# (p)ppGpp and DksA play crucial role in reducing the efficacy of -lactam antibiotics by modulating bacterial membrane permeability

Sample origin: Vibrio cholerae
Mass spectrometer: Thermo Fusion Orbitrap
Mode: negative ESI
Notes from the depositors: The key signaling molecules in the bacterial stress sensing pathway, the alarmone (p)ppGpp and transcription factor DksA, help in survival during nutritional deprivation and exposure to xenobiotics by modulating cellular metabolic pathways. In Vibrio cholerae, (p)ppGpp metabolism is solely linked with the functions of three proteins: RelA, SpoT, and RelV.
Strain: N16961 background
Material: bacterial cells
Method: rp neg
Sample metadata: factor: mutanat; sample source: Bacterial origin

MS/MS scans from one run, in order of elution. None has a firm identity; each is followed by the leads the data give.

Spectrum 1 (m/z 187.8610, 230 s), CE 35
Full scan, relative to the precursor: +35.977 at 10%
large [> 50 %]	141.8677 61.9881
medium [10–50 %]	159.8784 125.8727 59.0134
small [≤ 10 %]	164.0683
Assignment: Reads as inorganic or metal-containing ion. A better scan would help confirm this. Estimated probability 0.78.

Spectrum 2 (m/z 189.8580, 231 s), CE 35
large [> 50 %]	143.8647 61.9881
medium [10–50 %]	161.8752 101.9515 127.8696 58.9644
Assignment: Reads as inorganic or metal-containing ion. A better scan would help confirm this. Estimated probability 0.78.

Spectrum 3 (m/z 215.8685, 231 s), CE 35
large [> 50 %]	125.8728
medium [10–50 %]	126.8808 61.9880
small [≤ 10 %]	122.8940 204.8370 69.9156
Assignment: Reads as inorganic or metal-containing ion. Estimated probability 0.80.

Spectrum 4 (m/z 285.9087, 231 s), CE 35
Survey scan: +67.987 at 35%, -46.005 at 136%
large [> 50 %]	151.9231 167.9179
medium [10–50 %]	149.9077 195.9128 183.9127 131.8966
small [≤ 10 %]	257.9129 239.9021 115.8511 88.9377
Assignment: Reads as inorganic or metal-containing ion. Estimated probability 0.80.

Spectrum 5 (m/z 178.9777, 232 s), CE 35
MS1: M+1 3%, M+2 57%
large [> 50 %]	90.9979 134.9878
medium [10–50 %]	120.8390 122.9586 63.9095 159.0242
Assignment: Reads as inorganic or metal-containing ion. A better scan would help confirm this. Estimated probability 0.78.

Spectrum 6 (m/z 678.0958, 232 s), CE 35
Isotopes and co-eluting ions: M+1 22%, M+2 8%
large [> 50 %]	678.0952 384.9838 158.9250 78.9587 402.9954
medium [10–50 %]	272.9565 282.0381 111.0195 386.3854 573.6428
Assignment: Fragments: 282.0381 C8H13NO8P-, 272.9565 C5H7O9P2-, 111.0195 C4H3N2O2-, 78.9587 O3P-. Tentatively UDP-N-acetylmuramic acid, CC(=O)NC1C(OP(=O)(O)OP(=O)(O)OCC2OC(n3ccc(=O)[nH]c3=O)C(O)C2O)OC(CO)C(O)C1OC(C)C(=O)O or a related isomer (C20H31N3O19P2, [M-H]-). Class: Pyrimidine nucleotides. Estimated probability 0.52.
Structure candidates for C20H31N3O19P2 [M-H]-, most likely first: UDP-N-acetylmuramic acid, CC(=O)NC1C(OP(=O)(O)OP(=O)(O)OCC2OC(n3ccc(=O)[nH]c3=O)C(O)C2O)OC(CO)C(O)C1OC(C)C(=O)O: 0.39 | CC(=O)NC1C(OP(=O)(O)OP(=O)(O)OCC2OC(n3ccc(=O)[nH]c3=O)C(O)C2O)OC(CO)C(O)C1OC(=O)CCO: 0.07 | not listed: 0.54

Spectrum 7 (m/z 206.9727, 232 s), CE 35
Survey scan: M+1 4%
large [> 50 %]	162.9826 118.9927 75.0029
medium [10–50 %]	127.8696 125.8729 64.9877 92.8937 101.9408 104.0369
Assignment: Reads as inorganic or metal-containing ion. Estimated probability 0.80.

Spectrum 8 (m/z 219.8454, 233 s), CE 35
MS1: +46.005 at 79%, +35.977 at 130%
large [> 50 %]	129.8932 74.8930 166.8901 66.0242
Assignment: Reads as inorganic or metal-containing ion. Estimated probability 0.65.

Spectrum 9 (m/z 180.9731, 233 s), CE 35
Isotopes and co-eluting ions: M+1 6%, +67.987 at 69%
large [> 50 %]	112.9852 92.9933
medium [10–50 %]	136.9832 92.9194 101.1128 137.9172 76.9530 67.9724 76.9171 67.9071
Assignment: Reads as inorganic or metal-containing ion. Estimated probability 0.80.

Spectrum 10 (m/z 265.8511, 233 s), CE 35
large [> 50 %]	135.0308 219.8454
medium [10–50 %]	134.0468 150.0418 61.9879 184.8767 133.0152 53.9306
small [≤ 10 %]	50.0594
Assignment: Reads as inorganic or metal-containing ion. A better scan would help confirm this. Estimated probability 0.78. The spectrum may be mixed.

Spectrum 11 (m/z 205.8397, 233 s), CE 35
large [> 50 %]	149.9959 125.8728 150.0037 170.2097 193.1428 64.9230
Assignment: Reads as inorganic or metal-containing ion. A better scan would help confirm this. Estimated probability 0.78.

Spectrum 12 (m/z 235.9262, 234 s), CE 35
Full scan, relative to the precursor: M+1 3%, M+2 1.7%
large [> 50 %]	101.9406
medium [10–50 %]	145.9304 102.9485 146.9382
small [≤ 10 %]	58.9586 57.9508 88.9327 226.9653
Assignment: Reads as inorganic or metal-containing ion. Estimated probability 0.80.

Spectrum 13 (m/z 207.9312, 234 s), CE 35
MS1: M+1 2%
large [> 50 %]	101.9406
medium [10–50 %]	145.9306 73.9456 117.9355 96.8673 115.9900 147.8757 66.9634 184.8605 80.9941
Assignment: Reads as inorganic or metal-containing ion. Estimated probability 0.80.

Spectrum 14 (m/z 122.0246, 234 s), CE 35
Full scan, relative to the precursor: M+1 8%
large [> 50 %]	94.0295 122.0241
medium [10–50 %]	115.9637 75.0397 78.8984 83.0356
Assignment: Precursor loses CO to 94.0295. Ion formula probably C6H4NO2-. A better scan would help confirm this.

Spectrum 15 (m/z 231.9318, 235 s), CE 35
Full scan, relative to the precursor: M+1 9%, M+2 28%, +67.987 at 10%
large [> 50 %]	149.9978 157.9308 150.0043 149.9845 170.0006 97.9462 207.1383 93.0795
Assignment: Reads as inorganic or metal-containing ion. A better scan would help confirm this. Estimated probability 0.78.

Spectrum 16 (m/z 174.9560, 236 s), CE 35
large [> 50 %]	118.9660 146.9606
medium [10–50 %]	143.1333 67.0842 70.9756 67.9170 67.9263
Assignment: Reads as inorganic or metal-containing ion. Estimated probability 0.65.

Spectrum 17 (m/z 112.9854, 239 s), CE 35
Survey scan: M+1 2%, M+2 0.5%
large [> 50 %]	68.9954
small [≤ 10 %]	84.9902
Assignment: Precursor loses CO2 to 68.9954. [M-H]- of C2HF3O2, probably Trifluoroacetic acid, O=C(O)C(F)(F)F. Estimated probability 0.81.
Structure candidates for C2HF3O2 [M-H]-, most likely first: Trifluoroacetic acid, O=C(O)C(F)(F)F: 0.81 | not listed: 0.19

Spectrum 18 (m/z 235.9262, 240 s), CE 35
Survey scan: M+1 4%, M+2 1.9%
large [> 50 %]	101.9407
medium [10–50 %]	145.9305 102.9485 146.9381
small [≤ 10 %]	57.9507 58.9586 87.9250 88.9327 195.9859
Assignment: Reads as inorganic or metal-containing ion. Estimated probability 0.80.

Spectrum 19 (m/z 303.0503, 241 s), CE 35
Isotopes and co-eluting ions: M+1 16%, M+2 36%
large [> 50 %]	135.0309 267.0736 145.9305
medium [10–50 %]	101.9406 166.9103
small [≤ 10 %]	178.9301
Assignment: Precursor loses HCl to 267.0736. Main product ions: 267.0736 C10H11N4O5-, 135.0309 C5H3N4O-. [M+Cl]- of C10H12N4O5, probably Inosine, O=c1nc[nH]c2c1ncn2C1OC(CO)C(O)C1O. Class: Purine nucleosides. Estimated probability 0.80.
Structure candidates for C10H12N4O5 [M+Cl]-, most likely first: Inosine, O=c1nc[nH]c2c1ncn2C1OC(CO)C(O)C1O: 0.80 | O=c1[nH]cnc2ncn(C3OC(CO)C(O)C3O)c12: 0.04 | not listed: 0.16

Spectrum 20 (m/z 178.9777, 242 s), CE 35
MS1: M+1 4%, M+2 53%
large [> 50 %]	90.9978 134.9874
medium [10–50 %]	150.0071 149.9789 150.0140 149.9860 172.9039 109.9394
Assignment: Reads as inorganic or metal-containing ion. A better scan would help confirm this. Estimated probability 0.78.

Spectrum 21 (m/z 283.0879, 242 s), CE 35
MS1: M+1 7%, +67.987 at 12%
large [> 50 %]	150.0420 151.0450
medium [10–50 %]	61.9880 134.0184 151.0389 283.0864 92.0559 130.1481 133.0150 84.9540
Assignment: Precursor loses C5H8O4 to 151.0450. Composition C10H12N5O5-; not identified further. The selected precursor is its M+1 isotope peak.

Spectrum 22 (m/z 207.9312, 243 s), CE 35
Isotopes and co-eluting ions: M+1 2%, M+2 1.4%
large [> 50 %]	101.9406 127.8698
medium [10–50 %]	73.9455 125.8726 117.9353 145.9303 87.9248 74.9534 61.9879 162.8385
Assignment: Reads as inorganic or metal-containing ion. Estimated probability 0.80.

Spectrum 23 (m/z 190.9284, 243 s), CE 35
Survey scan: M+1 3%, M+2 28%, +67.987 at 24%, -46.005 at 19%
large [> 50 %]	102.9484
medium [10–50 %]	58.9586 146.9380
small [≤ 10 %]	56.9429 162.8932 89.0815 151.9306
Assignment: Reads as inorganic or metal-containing ion. Estimated probability 0.80.

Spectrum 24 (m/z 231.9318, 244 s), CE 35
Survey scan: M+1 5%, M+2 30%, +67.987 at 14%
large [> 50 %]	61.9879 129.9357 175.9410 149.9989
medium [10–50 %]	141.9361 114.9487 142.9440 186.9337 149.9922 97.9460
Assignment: Reads as inorganic or metal-containing ion. Estimated probability 0.80.

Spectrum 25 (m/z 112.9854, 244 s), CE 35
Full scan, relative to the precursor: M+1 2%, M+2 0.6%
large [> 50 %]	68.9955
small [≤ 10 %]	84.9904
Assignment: Precursor loses CO2 to 68.9955. [M-H]- of C2HF3O2; best candidate, uncertain: Trifluoroacetic acid, O=C(O)C(F)(F)F. Estimated probability 0.51.
Structure candidates for C2HF3O2 [M-H]-, most likely first: Trifluoroacetic acid, O=C(O)C(F)(F)F: 0.51 | not listed: 0.49

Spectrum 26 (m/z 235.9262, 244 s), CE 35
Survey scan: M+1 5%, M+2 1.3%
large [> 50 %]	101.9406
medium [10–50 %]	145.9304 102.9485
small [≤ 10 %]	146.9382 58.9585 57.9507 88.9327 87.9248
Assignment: Reads as inorganic or metal-containing ion. Estimated probability 0.80.

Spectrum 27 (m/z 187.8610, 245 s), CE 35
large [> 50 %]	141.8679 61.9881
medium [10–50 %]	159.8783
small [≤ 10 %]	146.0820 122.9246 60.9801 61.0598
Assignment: Reads as inorganic or metal-containing ion. A better scan would help confirm this. Estimated probability 0.78.

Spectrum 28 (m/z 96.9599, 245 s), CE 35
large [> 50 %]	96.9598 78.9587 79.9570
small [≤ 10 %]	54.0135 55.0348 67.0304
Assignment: Reads as inorganic or metal-containing ion. A better scan would help confirm this. Estimated probability 0.78.

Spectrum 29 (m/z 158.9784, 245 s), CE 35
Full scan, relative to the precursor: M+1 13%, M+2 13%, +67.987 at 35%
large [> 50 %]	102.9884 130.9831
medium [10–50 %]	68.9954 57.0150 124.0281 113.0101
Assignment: Reads as magnesium adduct ion (MgC3H3O6-). A better scan would help confirm this. Estimated probability 0.84.

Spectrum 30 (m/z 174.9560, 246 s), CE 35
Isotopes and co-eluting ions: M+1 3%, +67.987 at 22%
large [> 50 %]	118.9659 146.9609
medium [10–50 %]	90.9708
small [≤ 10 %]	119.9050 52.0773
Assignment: Reads as calcium adduct ion (CaC3H3O6-). Estimated probability 0.89.
